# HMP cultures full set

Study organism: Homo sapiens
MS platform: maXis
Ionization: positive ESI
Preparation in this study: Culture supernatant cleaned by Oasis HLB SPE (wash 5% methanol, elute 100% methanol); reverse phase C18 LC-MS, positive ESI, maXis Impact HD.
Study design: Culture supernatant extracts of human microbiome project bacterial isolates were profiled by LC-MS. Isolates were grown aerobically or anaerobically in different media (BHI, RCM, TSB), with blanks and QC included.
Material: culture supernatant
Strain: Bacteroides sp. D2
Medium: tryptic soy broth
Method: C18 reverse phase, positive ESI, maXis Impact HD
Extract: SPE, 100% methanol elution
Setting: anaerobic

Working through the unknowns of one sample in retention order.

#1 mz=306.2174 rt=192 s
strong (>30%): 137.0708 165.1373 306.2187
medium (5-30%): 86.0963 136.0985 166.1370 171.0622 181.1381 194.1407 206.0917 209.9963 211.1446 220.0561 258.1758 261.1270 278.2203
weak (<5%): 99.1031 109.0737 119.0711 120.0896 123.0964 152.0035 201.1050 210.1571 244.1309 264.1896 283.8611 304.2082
Precursor loses CO to 278.2203. Low-mass fragments fit 86.0963 C5H12N+. Possible markers: 86.0963 (leucine or isoleucine immonium). Candidate ion formulas, none certain: C17H28N3O2+ 0.35. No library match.

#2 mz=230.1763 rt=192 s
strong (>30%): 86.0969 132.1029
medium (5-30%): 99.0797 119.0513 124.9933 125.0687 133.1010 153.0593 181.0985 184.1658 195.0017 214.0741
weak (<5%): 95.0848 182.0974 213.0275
The ion is C12H24NO3+. This scan alone may not settle the call.

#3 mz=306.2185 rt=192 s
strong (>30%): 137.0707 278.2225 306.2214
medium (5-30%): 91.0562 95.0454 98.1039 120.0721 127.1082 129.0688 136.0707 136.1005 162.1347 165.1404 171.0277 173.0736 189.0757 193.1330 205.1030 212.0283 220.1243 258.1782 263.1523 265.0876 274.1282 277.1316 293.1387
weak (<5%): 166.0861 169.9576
Precursor loses CO to 278.2225. No formula scored well. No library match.

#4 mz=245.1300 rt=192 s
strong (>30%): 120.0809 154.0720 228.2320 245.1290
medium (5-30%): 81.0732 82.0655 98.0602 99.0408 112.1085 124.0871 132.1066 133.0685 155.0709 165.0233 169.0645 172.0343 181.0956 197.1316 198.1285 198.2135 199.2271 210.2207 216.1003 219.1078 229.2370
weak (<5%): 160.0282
The ion is C14H17N2O2+. This scan alone may not settle the call.

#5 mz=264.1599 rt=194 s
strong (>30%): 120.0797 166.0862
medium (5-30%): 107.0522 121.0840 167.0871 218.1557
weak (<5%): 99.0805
C15H22NO3+; most likely C15H21NO3 as [M+H]+. No structure assigned. Likely class: Carboxylic acids and derivatives. This scan alone may not settle the call. Confidence 0.91.
Chance of each structure for C15H21NO3 [M+H]+: Phe-C6:0, CCCCCC(=O)NC(Cc1ccccc1)C(=O)O, p=0.19 | 2-(4-methylpentanoylamino)-3-phenylpropanoic acid, CC(C)CCC(=O)NC(Cc1ccccc1)C(=O)O, p=0.12 | other, p=0.69

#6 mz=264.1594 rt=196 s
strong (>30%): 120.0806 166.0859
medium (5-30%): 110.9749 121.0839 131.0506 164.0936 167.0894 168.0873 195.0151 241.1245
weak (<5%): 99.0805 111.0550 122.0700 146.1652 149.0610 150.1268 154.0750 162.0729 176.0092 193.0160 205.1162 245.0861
C15H22NO3+; most likely C15H21NO3 as [M+H]+. No structure assigned. Likely class: Carboxylic acids and derivatives. This scan alone may not settle the call. Confidence 0.92.
Chance of each structure for C15H21NO3 [M+H]+: Phe-C6:0, CCCCCC(=O)NC(Cc1ccccc1)C(=O)O, p=0.25 | 2-(4-methylpentanoylamino)-3-phenylpropanoic acid, CC(C)CCC(=O)NC(Cc1ccccc1)C(=O)O, p=0.06 | other, p=0.69

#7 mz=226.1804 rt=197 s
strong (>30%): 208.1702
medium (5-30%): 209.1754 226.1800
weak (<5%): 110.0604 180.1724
Precursor loses H2O to 208.1702. C13H24NO2+; most likely C13H23NO2 as [M+H]+. No structure assigned. Confidence 0.81.

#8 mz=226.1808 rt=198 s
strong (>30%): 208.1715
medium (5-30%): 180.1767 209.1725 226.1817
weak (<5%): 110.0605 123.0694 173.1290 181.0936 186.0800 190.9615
The ion is C13H24NO2+. This scan alone may not settle the call.

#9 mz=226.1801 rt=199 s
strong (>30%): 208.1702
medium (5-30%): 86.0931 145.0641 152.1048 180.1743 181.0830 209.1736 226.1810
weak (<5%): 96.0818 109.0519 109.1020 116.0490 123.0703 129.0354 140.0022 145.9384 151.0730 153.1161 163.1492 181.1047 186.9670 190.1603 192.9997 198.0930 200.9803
Precursor loses H2O to 208.1702. C13H24NO2+; most likely C13H23NO2 as [M+H]+. No structure assigned. Confidence 0.81.

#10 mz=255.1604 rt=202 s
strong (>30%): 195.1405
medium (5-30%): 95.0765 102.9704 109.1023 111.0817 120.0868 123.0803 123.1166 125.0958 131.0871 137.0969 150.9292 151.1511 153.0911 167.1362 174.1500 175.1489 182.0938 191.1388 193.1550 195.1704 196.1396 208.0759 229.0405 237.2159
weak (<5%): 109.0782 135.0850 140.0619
The ion is C14H23O4+. This scan alone may not settle the call. Some main peaks are unassigned, so the spectrum may be mixed.

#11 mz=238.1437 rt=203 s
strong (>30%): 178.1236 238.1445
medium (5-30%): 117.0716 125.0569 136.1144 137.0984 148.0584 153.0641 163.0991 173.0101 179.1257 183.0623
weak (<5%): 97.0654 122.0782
The ion is C13H20NO3+. This scan alone may not settle the call.

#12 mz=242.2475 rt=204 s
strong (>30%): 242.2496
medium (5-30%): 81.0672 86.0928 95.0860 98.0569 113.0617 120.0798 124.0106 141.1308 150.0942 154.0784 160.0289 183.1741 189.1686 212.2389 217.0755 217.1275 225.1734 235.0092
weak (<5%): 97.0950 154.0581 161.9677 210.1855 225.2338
Precursor loses C3H9N to 183.1741. No formula scored well. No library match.

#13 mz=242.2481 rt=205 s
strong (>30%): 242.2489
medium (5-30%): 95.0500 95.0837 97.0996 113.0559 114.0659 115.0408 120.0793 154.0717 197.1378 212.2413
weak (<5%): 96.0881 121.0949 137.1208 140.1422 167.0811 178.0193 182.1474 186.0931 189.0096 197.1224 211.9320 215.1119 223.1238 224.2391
Tentative composition C15H32NO+.

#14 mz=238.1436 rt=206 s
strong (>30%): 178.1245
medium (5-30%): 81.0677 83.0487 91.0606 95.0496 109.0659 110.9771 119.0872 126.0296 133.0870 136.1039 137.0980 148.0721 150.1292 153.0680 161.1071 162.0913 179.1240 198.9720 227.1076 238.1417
Fragments: 162.0913 C10H12NO+, 95.0496 C6H7O+, 83.0487 C5H7O+. Tentative composition C13H20NO3+. Some main peaks are unassigned, so the spectrum may be mixed.

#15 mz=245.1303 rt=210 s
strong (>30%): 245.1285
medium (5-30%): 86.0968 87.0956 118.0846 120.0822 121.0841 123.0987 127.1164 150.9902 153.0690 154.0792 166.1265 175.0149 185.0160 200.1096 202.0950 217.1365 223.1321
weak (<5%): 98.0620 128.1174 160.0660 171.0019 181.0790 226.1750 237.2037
Precursor loses CH3NO to 200.1096. Tentative composition C14H17N2O2+. This scan alone may not settle the call.
